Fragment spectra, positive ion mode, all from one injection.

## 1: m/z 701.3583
57.0708:64[C4H9+] 71.0499:70[C4H7O+] 83.0499:315[C5H7O+] 101.0603:50[C5H9O2+] 189.0315:999[C7H10O4P+] 241.0627:398[C11H14O4P+] 245.0940:458[C11H18O4P+] 401.2094:752[C20H34O6P+] 402.2130:95 701.3594:404[C35H59O10P2+ precursor]
Ion formula probably C35H59O10P2+. RT = 4.6 min

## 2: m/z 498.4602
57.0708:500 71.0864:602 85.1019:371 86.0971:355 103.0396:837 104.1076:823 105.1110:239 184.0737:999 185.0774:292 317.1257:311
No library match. No confident formula. Small ions: 104.1076 C5H14NO+, 103.0396 C4H7O3+, 86.0971 C5H12N+, 85.1019 C6H13+, 71.0864 C5H11+, 57.0708 C4H9+. Often a marker: 104.1076 (choline); isomers are possible. RT = 4.7 min

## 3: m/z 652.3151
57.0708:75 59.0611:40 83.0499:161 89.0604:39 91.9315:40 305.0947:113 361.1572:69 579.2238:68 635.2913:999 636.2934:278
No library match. Ranked ion formulas (unconfirmed): C42H42N3O4+ (81% of fragment height). Precursor loses NH3 to 635.2913. Small ions: 57.0708 C4H9+. RT = 4.7 min

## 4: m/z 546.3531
71.0864:85[C5H11+] 86.0972:181[C5H12N+] 104.1076:84[C5H14NO+] 146.9820:392[C2H5NaO4P+] 185.0713:116 229.0611:481[C8H15NaO4P+] 261.0873:999[C9H19NaO5P+] 341.3054:178[C21H41O3+] 487.2801:204[C23H45NaO7P+ loss of C3H9N] 546.3527:470[C26H54NNaO7P+ precursor]
Likely the lipid LPC 18:0 (C26H54NO7P, [M+Na]+). RT = 4.6 min

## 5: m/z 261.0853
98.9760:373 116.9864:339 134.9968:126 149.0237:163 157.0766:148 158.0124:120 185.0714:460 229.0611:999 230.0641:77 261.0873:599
Reads as calcium adduct ion (CaC7H20NO5Na+). RT = 4.7 min

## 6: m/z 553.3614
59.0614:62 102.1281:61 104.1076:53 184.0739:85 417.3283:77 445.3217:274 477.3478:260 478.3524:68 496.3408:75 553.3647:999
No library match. No confident formula. Small ions: 104.1076 C5H14NO+, 102.1281 C6H16N+, 59.0614 C2H7N2+. Often a marker: 104.1076 (choline); isomers are possible. RT = 4.7 min

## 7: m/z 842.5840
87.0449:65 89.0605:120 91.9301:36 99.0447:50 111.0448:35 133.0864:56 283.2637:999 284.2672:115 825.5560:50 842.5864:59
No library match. No confident formula. Small ions: 89.0605 C4H9O2+, 87.0449 C4H7O2+. RT = 4.7 min

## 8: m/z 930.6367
87.0448:64[C4H7O2+] 89.0605:132[C4H9O2+] 99.0448:53[C5H7O2+] 111.0449:31 133.0865:66[C6H13O3+] 155.0707:30 283.2637:999[C18H35O2+] 284.2674:115 913.6111:50[C46H89O17+ loss of NH3] 930.6372:150[C46H92NO17+ precursor]
Ion formula probably C46H92NO17+. RT = 4.6 min.
Chance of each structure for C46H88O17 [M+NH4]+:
- CCCCCCCCCCCCCCCC(=O)OCCOCCOCCOCCOCCOCCOCCOCCOCCOCCOCCOCCOC(=O)CCCCC(=O)O (18%)
- not listed (82%)

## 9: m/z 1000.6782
87.0449:38 88.1128:54[C5H14N+] 89.0605:42[C4H9O2+] 91.9287:37 171.1382:999[C10H19O2+] 172.1417:52 199.1698:41[C12H23O2+] 227.2008:957[C14H27O2+] 228.2043:99 1000.6788:370[C48H99NNaO18+ precursor]
Ion formula probably C48H99NNaO18+. Another ion of the same compound would help confirm this. RT = 4.6 min

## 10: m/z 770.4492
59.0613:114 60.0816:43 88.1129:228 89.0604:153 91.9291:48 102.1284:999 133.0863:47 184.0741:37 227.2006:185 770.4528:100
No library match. No confident formula. Small ions: 102.1284 C6H16N+, 89.0604 C4H9O2+, 88.1129 C5H14N+, 59.0613 C2H7N2+. Often a marker: 89.0604 (polyethylene glycol unit); isomers are possible. RT = 4.7 min

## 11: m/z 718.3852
57.0707:81[C4H9+] 71.0500:77[C4H7O+] 83.0499:307[C5H7O+] 189.0316:999[C7H10O4P+] 241.0627:417[C11H14O4P+] 245.0939:501[C11H18O4P+] 401.2095:819[C20H34O6P+] 402.2126:99 701.3589:683[C35H59O10P2+ loss of NH3] 702.3618:216
Ion C35H62NO10P2+, likely [M+NH4]+ of C35H58O10P2; structure open. RT = 4.6 min.
Chance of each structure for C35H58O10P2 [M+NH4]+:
- COP(=O)(OCC(CO)(CO)COP(=O)(OC)Oc1ccc(C(C)(C)C)cc1C(C)(C)C)Oc1ccc(C(C)(C)C)cc1C(C)(C)C (in silico) (13%)
- not listed (87%)

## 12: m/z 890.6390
71.0864:27 87.0447:36 89.0604:219[C4H9O2+] 95.0861:20 133.0865:106[C6H13O3+] 177.1123:28 283.2637:999[C18H35O2+] 284.2672:117 873.6113:35 890.6426:126[C44H92NO16+ precursor]
[M+NH4]+ of C44H88O16; probably CCCCCCCCCCCCCCCC(=O)OCCOCCOCCOCCOCCOCCOCCOCCOCCOCCOCCOCCOCCOCCO or a near isomer. RT = 4.7 min.
Chance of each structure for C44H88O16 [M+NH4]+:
- CCCCCCCCCCCCCCCC(=O)OCCOCCOCCOCCOCCOCCOCCOCCOCCOCCOCCOCCOCCOCCO (73%)
- not listed (27%)

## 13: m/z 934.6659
71.0862:29 87.0448:42[C4H7O2+] 89.0604:233[C4H9O2+] 91.9300:27 133.0862:116[C6H13O3+] 184.0735:29 283.2635:999[C18H35O2+] 284.2670:126 917.6384:49 934.6672:192[C46H96NO17+ precursor]
[M+NH4]+ of C46H92O17; probably CCCCCCCCCCCCCCCC(=O)OCCOCCOCCOCCOCCOCCOCCOCCOCCOCCOCCOCCOCCOCCOCCO or a near isomer. Likely class: Fatty Acyls. RT = 4.6 min.
Chance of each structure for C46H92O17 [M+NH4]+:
- CCCCCCCCCCCCCCCC(=O)OCCOCCOCCOCCOCCOCCOCCOCCOCCOCCOCCOCCOCCOCCOCCO (71%)
- not listed (29%)

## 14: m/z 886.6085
69.0344:26 87.0448:51[C4H7O2+] 89.0605:119[C4H9O2+] 99.0446:38 111.0446:26 133.0864:70[C6H13O3+] 283.2636:999[C18H35O2+] 284.2672:108 869.5858:40[C44H85O16+ loss of NH3] 886.6096:82[C44H88NO16+ precursor]
[2M+NH4]+ of C22H42O8; best candidate, uncertain: Bis[2-(2-butoxyethoxy)ethyl] hexandioate, CCCCOCCOCCOC(=O)CCCCC(=O)OCCOCCOCCCC. Another ion of the same compound would help confirm this. RT = 4.7 min

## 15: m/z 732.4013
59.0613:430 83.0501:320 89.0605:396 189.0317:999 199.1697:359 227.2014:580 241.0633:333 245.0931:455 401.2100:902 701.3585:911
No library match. No confident formula. Small ions: 89.0605 C4H9O2+, 59.0613 C2H7N2+. Often a marker: 89.0605 (polyethylene glycol unit); isomers are possible. RT = 4.7 min

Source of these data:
Source: Homo sapiens
Instrument: Q-Exactive
Preparation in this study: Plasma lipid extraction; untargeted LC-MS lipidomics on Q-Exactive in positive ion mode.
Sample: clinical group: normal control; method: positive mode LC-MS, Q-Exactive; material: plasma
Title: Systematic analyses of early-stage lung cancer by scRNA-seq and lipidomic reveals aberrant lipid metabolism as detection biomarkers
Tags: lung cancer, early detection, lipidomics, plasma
